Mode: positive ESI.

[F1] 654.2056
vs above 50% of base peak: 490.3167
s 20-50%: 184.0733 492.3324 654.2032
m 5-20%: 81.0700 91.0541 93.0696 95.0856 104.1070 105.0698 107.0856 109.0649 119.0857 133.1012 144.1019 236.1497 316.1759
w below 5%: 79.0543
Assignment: Small ions: 144.1019 C7H14NO2+, 133.1012 C10H13+, 119.0857 C9H11+, 109.0649 C7H9O+, 107.0856 C8H11+, 105.0698 C8H9+, 104.1070 C5H14NO+, 95.0856 C7H11+, 93.0696 C7H9+, 91.0541 C7H7+, 81.0700 C6H9+. No formula scored well. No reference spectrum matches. Eluted at 572 s.

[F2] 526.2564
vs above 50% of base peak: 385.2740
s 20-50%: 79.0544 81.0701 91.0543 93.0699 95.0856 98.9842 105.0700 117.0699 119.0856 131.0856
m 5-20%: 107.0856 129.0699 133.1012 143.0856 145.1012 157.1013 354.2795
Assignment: Small ions: 157.1013 C12H13+, 145.1012 C11H13+, 143.0856 C11H11+, 133.1012 C10H13+, 131.0856 C10H11+, 129.0699 C10H9+, 119.0856 C9H11+, 117.0699 C9H9+, 107.0856 C8H11+, 105.0700 C8H9+, 95.0856 C7H11+, 93.0699 C7H9+, 91.0543 C7H7+, 81.0701 C6H9+, 79.0544 C6H7+. Commonly read as 91.0543 (benzyl or tropylium), though other structures fit. Tentative formulas, best first: C26H41NO8P+ 0.43. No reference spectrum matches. Eluted at 588 s.

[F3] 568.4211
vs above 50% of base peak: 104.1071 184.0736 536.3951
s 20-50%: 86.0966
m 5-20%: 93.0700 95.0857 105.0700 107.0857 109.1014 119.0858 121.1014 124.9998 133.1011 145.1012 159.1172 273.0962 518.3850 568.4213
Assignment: Losses from the precursor: CH4O to 536.3951. Small ions: 159.1172 C12H15+, 145.1012 C11H13+, 133.1011 C10H13+, 121.1014 C9H13+, 119.0858 C9H11+, 109.1014 C8H13+, 107.0857 C8H11+, 105.0700 C8H9+, 104.1071 C5H14NO+, 95.0857 C7H11+, 93.0700 C7H9+, 86.0966 C5H12N+. Commonly read as 104.1071 (choline), though other structures fit. No formula scored well. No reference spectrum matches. Eluted at 596 s.

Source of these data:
Source given for the study: Ocean Environmental Samples
Mass spectrometer: Q Exactive
Study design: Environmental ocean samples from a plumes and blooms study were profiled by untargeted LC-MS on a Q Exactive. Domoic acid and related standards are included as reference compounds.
Method: Q Exactive LC-MS
Data set: 220420 PlumesBlooms EnvMetabOrbi
Keywords: Ocean
